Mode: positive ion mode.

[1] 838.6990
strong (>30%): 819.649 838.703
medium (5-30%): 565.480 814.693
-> Ion formula probably C53H92NO6+. A better scan would help confirm this. Much of the strong signal is not assigned to this ion. Retention time: 569 s.

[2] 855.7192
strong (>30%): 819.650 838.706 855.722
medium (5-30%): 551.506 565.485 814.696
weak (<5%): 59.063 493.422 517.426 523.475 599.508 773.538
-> Ion formula probably C53H95N2O6+. Another ion of the same compound would help confirm this. Much of the strong signal is not assigned to this ion. Retention time: 569 s.

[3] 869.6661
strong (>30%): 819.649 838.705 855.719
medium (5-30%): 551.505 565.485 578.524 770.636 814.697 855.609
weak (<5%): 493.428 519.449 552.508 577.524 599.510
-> Ion formula probably C55H90NaO6+. Another ion of the same compound would help confirm this. Retention time: 569 s.

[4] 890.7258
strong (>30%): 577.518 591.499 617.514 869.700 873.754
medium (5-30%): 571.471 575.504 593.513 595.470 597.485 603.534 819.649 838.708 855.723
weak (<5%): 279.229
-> The ion is C57H96NO6+. Class: Glycerolipids. (p = 0.99). Retention time: 570 s.
Fragment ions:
819.649 C53H87O6+ (C4H9N lost)
617.514 C39H69O5+
603.534 C39H71O4+
597.485 C39H65O4+
595.470 C39H63O4+
593.513 C37H69O5+
591.499 C37H67O5+
577.518 C37H69O4+
575.504 C37H67O4+
571.471 C37H63O4+

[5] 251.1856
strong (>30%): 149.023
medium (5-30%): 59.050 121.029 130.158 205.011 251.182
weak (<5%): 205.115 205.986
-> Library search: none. Formula: undetermined. Small ions: 130.158 C8H20N+, 59.050 C3H7O+. Retention time: 573 s.

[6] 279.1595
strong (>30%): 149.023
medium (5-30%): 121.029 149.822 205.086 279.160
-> Likely Dibutyl phthalate, CCCCOC(=O)c1ccccc1C(=O)OCCCC or a close isomer (C16H22O4, [M+H]+). Class: Benzene and substituted derivatives. (p = 0.75). Retention time: 574 s.
Fragment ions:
279.160 precursor
205.086 C12H13O3+ (C4H10O lost)
149.023 C8H5O3+
121.029 C7H5O2+
Chance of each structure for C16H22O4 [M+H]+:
75% Dibutyl phthalate, CCCCOC(=O)c1ccccc1C(=O)OCCCC
9% Diisobutyl phthalate, CC(C)COC(=O)c1ccccc1C(=O)OCC(C)C
16% something else

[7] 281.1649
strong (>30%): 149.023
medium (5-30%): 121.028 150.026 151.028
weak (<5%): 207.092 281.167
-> Ion formula probably C16H23O4+. What was isolated is the M+2 isotope of that ion. (p = 0.50). Retention time: 574 s.

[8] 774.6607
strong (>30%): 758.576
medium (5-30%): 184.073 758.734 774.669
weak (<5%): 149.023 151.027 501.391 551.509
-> The ion is C46H89NNaO6+. Another ion of the same compound would help confirm this. Much of the strong signal is not assigned to this ion. Retention time: 574 s.

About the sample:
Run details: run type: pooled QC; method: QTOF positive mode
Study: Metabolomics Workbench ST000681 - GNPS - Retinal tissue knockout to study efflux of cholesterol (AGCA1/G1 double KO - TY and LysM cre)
Tags: Metabolomics Workbench, ST000681, MS analysis
